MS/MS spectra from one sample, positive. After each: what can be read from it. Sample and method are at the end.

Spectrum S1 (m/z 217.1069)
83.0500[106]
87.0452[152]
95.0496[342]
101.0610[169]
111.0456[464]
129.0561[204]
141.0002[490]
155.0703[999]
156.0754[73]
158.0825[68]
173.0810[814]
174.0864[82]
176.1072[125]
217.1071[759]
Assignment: Best ion formula, uncertain: C9H14N4NaO+. A better scan would help confirm this. tR 0.4 min.

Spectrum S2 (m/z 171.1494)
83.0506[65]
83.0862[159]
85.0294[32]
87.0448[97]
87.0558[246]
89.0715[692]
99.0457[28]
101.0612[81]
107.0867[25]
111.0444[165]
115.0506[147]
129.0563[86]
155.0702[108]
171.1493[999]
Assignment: Best ion formula, uncertain: C9H19N2O+. tR 0.1 min.
Annotated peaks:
83.0862 = C6H11+ (C3H8N2O lost)
87.0558 = C3H7N2O+ (C6H12 lost)
89.0715 = C3H9N2O+ (C6H10 lost)
171.1493 = precursor
Chance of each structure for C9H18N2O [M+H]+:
2-amino-N-cyclohexylpropanamide, CC(N)C(=O)NC1CCCCC1 0.08
3-Cyclohexyl-1,1-dimethylurea, CN(C)C(=O)NC1CCCCC1 0.06
none of these 0.86

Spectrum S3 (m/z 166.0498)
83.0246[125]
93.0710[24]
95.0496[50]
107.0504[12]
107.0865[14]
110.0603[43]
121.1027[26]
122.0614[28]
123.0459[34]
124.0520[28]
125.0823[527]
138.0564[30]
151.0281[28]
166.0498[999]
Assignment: Best ion formula, uncertain: C8H8NO3+. tR 0.3 min.

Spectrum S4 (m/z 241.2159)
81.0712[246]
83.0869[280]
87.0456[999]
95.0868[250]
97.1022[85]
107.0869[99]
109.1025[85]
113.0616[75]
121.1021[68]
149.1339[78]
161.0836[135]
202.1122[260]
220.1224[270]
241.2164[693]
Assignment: Likely formula C15H28O2 ([M+H]+, ion C15H29O2+). tR 0.2 min.

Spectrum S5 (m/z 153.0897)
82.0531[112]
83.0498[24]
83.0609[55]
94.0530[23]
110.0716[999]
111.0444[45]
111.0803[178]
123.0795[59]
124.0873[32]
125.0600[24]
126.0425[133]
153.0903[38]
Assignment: Neutral losses: C2H2O to 111.0803. Low-mass fragments fit 110.0716 C5H8N3+, 83.0609 C4H7N2+. Commonly read as 110.0716 (histidine immonium), though other structures fit. tR 0.2 min.

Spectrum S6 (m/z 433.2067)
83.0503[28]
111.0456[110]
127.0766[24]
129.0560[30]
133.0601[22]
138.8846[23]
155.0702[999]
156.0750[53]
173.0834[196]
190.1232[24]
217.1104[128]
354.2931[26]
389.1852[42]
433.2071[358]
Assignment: [2M+H]+ of C10H16O5; best candidate, uncertain: Lactone G (AA-DEG), O=C1CCCCC(=O)OCCOCCO1. This ion alone may not settle the call. tR 0.3 min.
Annotated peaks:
155.0702 = C8H11O3+
433.2071 = precursor

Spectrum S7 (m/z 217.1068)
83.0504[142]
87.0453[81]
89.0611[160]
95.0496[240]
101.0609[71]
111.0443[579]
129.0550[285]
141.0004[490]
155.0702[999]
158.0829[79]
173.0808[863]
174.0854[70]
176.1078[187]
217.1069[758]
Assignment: Tentatively Lactone G (AA-DEG), O=C1CCCCC(=O)OCCOCCO1 or a related isomer (C10H16O5, [M+H]+). tR 0.1 min.
Annotated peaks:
83.0504 = C5H7O+
87.0453 = C4H7O2+
89.0611 = C4H9O2+
95.0496 = C6H7O+
101.0609 = C5H9O2+
111.0443 = C6H7O2+
129.0550 = C6H9O3+ (C4H8O2 lost)
155.0702 = C8H11O3+ (C2H6O2 lost)
173.0808 = C8H13O4+ (C2H4O lost)
217.1069 = precursor
Chance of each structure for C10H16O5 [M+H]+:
Lactone G (AA-DEG), O=C1CCCCC(=O)OCCOCCO1 0.35
none of these 0.65

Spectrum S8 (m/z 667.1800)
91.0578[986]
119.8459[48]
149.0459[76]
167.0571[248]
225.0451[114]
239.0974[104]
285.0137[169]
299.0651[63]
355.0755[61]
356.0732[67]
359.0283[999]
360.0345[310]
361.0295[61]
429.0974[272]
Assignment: Likely siloxane background ion. tR 0.2 min.

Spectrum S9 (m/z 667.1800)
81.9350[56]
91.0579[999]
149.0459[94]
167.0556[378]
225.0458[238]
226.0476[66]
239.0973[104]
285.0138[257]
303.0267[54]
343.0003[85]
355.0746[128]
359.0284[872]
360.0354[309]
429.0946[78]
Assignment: Likely siloxane background ion. tR 0.1 min.

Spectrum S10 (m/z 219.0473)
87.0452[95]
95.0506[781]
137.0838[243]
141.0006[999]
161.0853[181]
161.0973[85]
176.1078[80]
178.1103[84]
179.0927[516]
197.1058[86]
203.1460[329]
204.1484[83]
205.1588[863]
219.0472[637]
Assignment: [M+H]+ of C12H10O2S, probably Diphenylsulfone, O=S(=O)(c1ccccc1)c1ccccc1. tR 0.1 min.

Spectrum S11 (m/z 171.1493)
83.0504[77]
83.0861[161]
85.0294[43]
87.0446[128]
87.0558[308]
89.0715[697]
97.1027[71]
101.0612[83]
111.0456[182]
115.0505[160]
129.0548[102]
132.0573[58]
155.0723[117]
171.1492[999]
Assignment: Best ion formula, uncertain: C9H19N2O+. tR 0.0 min.
Annotated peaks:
83.0504 = C5H7O+ (C4H12N2 lost)
83.0861 = C6H11+ (C3H8N2O lost)
87.0558 = C3H7N2O+ (C6H12 lost)
89.0715 = C3H9N2O+ (C6H10 lost)
171.1492 = precursor
Chance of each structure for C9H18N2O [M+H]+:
2-amino-N-cyclohexylpropanamide, CC(N)C(=O)NC1CCCCC1 0.08
3-Cyclohexyl-1,1-dimethylurea, CN(C)C(=O)NC1CCCCC1 0.06
none of these 0.86

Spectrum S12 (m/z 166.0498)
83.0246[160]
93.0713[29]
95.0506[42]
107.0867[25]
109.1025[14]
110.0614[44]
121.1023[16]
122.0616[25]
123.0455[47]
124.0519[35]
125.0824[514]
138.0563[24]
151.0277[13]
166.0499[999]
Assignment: Best ion formula, uncertain: C8H8NO3+. tR 0.1 min.

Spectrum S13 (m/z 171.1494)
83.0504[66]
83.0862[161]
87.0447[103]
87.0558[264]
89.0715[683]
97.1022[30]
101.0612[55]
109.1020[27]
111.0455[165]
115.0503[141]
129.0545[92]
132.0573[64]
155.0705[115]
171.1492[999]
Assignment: Best ion formula, uncertain: C9H19N2O+. tR 0.4 min.
Annotated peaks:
83.0504 = C5H7O+ (C4H12N2 lost)
83.0862 = C6H11+ (C3H8N2O lost)
87.0558 = C3H7N2O+ (C6H12 lost)
89.0715 = C3H9N2O+ (C6H10 lost)
97.1022 = C7H13+ (C2H6N2O lost)
171.1492 = precursor
Chance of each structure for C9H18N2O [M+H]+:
2-amino-N-cyclohexylpropanamide, CC(N)C(=O)NC1CCCCC1 0.08
3-Cyclohexyl-1,1-dimethylurea, CN(C)C(=O)NC1CCCCC1 0.06
none of these 0.86

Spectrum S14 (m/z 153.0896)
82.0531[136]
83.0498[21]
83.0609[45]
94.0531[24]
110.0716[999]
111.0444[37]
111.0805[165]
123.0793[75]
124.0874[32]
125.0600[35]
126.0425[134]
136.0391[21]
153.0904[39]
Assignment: Neutral losses: C2H2O to 111.0805. Low-mass fragments fit 110.0716 C5H8N3+. Commonly read as 110.0716 (histidine immonium), though other structures fit. tR 0.3 min.

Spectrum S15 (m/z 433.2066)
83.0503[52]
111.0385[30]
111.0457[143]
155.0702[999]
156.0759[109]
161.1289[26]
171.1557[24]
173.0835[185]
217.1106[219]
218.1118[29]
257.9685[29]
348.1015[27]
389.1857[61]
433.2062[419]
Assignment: [2M+H]+ of C10H16O5; best candidate, uncertain: Lactone G (AA-DEG), O=C1CCCCC(=O)OCCOCCO1. This ion alone may not settle the call. tR 0.1 min.
Annotated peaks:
83.0503 = C5H7O+
155.0702 = C8H11O3+
433.2062 = precursor

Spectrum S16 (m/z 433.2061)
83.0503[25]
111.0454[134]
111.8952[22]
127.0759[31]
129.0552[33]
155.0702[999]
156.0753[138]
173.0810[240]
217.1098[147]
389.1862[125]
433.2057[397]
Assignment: [M+H]+ of C20H32O10; best candidate, uncertain: 1,4,7,14,17,20-hexaoxacyclohexacosane-8,13,21,26-tetrone, O=C1CCCCC(=O)OCCOCCOC(=O)CCCCC(=O)OCCOCCO1. Class: Carboxylic acids and derivatives. tR 0.1 min.
Annotated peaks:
111.0454 = C6H7O2+
155.0702 = C8H11O3+
173.0810 = C8H13O4+
433.2057 = precursor
Chance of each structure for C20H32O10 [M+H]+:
1,4,7,14,17,20-hexaoxacyclohexacosane-8,13,21,26-tetrone, O=C1CCCCC(=O)OCCOCCOC(=O)CCCCC(=O)OCCOCCO1 0.66
none of these 0.34

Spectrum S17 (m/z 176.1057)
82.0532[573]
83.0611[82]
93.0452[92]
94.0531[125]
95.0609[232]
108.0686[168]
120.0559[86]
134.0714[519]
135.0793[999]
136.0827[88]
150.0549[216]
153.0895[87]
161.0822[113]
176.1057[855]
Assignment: Low-mass fragments fit 134.0714 C7H8N3+, 120.0559 C6H6N3+. tR 0.1 min.

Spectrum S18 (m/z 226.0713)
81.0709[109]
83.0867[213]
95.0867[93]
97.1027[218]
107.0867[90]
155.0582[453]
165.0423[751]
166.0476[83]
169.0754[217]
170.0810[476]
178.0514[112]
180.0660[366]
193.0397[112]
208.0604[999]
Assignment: Likely formula C10H11NO5 ([M+H]+, ion C10H12NO5+). tR 0.3 min.
Annotated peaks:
81.0709 = C6H9+
95.0867 = C7H11+
107.0867 = C8H11+
155.0582 = C7H9NO3+•
165.0423 = C8H7NO3+•
170.0810 = C8H12NO3+ (C2O2 lost)
178.0514 = C9H8NO3+ (CH4O2 lost)
180.0660 = C9H10NO3+ (CH2O2 lost)
Chance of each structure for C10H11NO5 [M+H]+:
HM2BOA, COc1ccc2c(c1OC)OC(O)C(=O)N2 0.24
4-hydroxy-7,8-dimethoxy-1,4-benzoxazin-3-one, COc1ccc2c(c1OC)OCC(=O)N2O 0.06
COc1cc(O)c(NC(=O)C=O)c(OC)c1 (in silico) 0.05
none of these 0.65

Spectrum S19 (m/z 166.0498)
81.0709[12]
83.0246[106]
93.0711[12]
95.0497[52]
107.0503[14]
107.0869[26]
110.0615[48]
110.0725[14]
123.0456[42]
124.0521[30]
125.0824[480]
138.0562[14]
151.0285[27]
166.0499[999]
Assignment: Best ion formula, uncertain: C8H8NO3+. tR 0.0 min.

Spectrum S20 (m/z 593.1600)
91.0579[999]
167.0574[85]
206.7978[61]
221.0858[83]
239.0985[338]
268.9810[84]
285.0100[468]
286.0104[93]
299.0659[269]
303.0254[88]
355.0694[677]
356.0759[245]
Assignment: Likely siloxane background ion. tR 0.3 min.

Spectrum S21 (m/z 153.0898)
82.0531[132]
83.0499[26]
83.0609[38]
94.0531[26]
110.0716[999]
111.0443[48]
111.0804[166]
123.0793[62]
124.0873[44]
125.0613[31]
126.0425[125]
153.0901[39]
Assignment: Neutral losses: C2H2O to 111.0804. Low-mass fragments fit 110.0716 C5H8N3+. Commonly read as 110.0716 (histidine immonium), though other structures fit. tR 0.1 min.

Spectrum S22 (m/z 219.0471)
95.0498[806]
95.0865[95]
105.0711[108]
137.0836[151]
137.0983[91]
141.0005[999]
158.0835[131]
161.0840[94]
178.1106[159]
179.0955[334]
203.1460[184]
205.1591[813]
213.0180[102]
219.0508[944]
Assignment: [M+H]+ of C12H10O2S, probably Diphenylsulfone, O=S(=O)(c1ccccc1)c1ccccc1. Class: Benzene and substituted derivatives. tR 0.2 min.
Annotated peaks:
95.0498 = C6H7O+
105.0711 = C8H9+
141.0005 = C6H5O2S+ (piece *S(=O)(=O)c1ccccc1)
219.0508 = precursor
Chance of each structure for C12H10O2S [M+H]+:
Diphenylsulfone, O=S(=O)(c1ccccc1)c1ccccc1 0.88
none of these 0.12

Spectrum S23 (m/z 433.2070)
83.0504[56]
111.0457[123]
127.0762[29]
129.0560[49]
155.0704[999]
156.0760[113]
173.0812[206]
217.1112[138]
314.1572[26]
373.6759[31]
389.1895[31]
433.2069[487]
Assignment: [M+H]+ of C20H32O10; best candidate, uncertain: 1,4,7,14,17,20-hexaoxacyclohexacosane-8,13,21,26-tetrone, O=C1CCCCC(=O)OCCOCCOC(=O)CCCCC(=O)OCCOCCO1. Class: Carboxylic acids and derivatives. tR 0.4 min.
Annotated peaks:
83.0504 = C5H7O+
129.0560 = C6H9O3+
155.0704 = C8H11O3+
173.0812 = C8H13O4+
433.2069 = precursor
Chance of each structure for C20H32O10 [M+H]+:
1,4,7,14,17,20-hexaoxacyclohexacosane-8,13,21,26-tetrone, O=C1CCCCC(=O)OCCOCCOC(=O)CCCCC(=O)OCCOCCO1 0.65
none of these 0.35

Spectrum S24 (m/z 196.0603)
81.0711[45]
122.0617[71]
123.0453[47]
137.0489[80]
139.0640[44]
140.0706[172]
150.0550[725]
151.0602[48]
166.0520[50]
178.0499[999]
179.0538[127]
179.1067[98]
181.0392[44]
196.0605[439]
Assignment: [M+H]+ of C9H9NO4; best candidate, uncertain: 2-Hydroxy-7-methoxy-2H-1,4-benzoxazin-3(4H)-one, COc1ccc2c(c1)OC(O)C(=O)N2. tR 0.1 min.
Annotated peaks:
81.0711 = C6H9+
123.0453 = C7H7O2+ (C2H3NO2 lost)
140.0706 = C7H10NO2+ (C2O2 lost)
150.0550 = C8H8NO2+ (CH2O2 lost)
178.0499 = C9H8NO3+ (H2O lost)
196.0605 = precursor
Chance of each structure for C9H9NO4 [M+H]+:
2-Hydroxy-7-methoxy-2H-1,4-benzoxazin-3(4H)-one, COc1ccc2c(c1)OC(O)C(=O)N2 0.53
none of these 0.47

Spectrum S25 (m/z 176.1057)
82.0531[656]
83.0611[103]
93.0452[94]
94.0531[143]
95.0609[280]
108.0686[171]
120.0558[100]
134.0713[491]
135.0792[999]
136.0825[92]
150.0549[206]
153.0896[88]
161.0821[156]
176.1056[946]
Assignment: Low-mass fragments fit 134.0713 C7H8N3+, 120.0558 C6H6N3+. tR 0.3 min.

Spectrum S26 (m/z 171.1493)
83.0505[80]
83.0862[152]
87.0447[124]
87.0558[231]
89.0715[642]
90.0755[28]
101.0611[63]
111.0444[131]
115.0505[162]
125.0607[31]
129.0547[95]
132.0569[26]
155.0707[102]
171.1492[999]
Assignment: Likely formula C9H18N2O ([M+H]+, ion C9H19N2O+). tR 0.2 min.
Annotated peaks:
83.0505 = C5H7O+ (C4H12N2 lost)
83.0862 = C6H11+ (C3H8N2O lost)
87.0558 = C3H7N2O+ (C6H12 lost)
89.0715 = C3H9N2O+ (C6H10 lost)
171.1492 = precursor

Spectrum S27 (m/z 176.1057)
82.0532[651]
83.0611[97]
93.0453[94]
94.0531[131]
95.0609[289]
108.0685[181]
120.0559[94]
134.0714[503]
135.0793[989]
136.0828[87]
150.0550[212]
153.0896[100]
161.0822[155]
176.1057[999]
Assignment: Low-mass fragments fit 134.0714 C7H8N3+, 120.0559 C6H6N3+. tR 0.2 min.

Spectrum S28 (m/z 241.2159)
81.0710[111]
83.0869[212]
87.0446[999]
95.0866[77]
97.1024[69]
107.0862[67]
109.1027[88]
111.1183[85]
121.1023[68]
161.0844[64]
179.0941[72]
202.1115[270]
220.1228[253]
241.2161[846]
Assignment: Likely formula C15H28O2 ([M+H]+, ion C15H29O2+). tR 0.4 min.
Annotated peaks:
81.0710 = C6H9+
83.0869 = C6H11+
87.0446 = C4H7O2+
95.0866 = C7H11+
97.1024 = C7H13+
107.0862 = C8H11+
111.1183 = C8H15+
121.1023 = C9H13+
241.2161 = precursor

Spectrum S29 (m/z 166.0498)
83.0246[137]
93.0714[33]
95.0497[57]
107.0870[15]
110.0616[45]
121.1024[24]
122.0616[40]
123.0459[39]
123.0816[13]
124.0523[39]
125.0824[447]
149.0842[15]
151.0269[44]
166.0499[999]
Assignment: Best ion formula, uncertain: C8H8NO3+. tR 0.2 min.

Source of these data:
Instrument: Q-Exactive
Method: Q-Exactive LC-MS/MS
Run type: blank
Dataset: 3D-Maize I
Keywords: Maize, Metabolomics, LC-MS/MS
MassIVE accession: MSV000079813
